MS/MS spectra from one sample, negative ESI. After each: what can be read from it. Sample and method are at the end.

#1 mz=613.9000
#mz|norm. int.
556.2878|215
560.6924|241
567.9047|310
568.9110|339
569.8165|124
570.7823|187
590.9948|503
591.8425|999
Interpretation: Likely inorganic or metal-containing ion. (p = 0.65) The spectrum may be mixed. Retention 11.1 min. CE 35.

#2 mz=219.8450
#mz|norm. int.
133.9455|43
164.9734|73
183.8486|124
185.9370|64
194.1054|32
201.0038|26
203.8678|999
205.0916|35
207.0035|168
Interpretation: Likely inorganic or metal-containing ion. (p = 0.65). Retention 12.1 min. CE 35.

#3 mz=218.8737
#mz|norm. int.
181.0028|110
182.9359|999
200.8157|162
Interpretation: Likely inorganic or metal-containing ion. (p = 0.65). Retention 12.3 min. CE 35.

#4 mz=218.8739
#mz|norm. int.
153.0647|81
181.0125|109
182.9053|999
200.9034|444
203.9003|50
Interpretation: Likely inorganic or metal-containing ion. (p = 0.65). Retention 12.4 min. CE 35.

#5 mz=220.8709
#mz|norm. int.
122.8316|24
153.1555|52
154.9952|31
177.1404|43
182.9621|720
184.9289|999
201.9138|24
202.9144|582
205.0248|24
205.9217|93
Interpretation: Likely inorganic or metal-containing ion. (p = 0.65). Retention 12.4 min. CE 35.

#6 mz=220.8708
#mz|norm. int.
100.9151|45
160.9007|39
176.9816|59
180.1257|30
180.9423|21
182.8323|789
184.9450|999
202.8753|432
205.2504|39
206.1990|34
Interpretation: Likely inorganic or metal-containing ion. (p = 0.65) The spectrum may be mixed. Retention 12.4 min. CE 35.

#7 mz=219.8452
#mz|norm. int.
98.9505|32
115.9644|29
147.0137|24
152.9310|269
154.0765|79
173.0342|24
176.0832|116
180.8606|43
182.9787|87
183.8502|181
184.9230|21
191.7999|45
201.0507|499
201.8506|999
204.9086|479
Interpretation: Likely inorganic or metal-containing ion. (p = 0.65) The spectrum may be mixed. Retention 12.6 min. CE 35.

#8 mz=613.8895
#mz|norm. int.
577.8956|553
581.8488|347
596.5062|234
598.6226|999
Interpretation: Likely inorganic or metal-containing ion. (p = 0.65). Retention 12.6 min. CE 35.

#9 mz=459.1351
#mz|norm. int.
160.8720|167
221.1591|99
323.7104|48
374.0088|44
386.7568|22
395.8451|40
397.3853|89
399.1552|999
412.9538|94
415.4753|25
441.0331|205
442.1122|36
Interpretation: Tentative formulas, best first: C21H23N4O6S- (score 0.11, explains 26%). Retention 13.1 min. CE 35.

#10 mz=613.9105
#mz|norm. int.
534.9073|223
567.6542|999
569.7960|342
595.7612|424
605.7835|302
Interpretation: Likely inorganic or metal-containing ion. (p = 0.65) The spectrum may be mixed. Retention 13.3 min. CE 35.

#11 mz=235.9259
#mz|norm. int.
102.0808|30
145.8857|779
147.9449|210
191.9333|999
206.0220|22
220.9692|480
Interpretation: Likely inorganic or metal-containing ion. (p = 0.65) The spectrum may be mixed. Retention 13.8 min. CE 35.

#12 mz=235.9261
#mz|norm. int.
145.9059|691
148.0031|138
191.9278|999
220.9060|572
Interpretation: Likely inorganic or metal-containing ion. (p = 0.65) The spectrum may be mixed. Retention 14.0 min. CE 35.

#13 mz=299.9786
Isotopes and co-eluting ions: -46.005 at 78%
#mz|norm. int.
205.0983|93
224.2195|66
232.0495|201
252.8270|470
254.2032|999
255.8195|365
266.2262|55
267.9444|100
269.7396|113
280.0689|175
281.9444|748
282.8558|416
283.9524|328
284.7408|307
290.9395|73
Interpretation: Likely inorganic or metal-containing ion. (p = 0.65). Retention 15.1 min. CE 35.

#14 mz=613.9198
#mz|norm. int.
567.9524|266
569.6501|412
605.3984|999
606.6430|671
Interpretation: Likely inorganic or metal-containing ion. (p = 0.65) The spectrum may be mixed. Retention 15.7 min. CE 35.

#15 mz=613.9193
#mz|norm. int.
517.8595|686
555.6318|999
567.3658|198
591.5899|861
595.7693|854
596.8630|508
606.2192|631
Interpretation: Likely inorganic or metal-containing ion. (p = 0.65). Retention 17.4 min. CE 35.

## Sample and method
Instrument: LTQ-FT (Thermo Fisher Scientific)
Run details: a blank or control run
Data set: LC-MS analysis of parsley
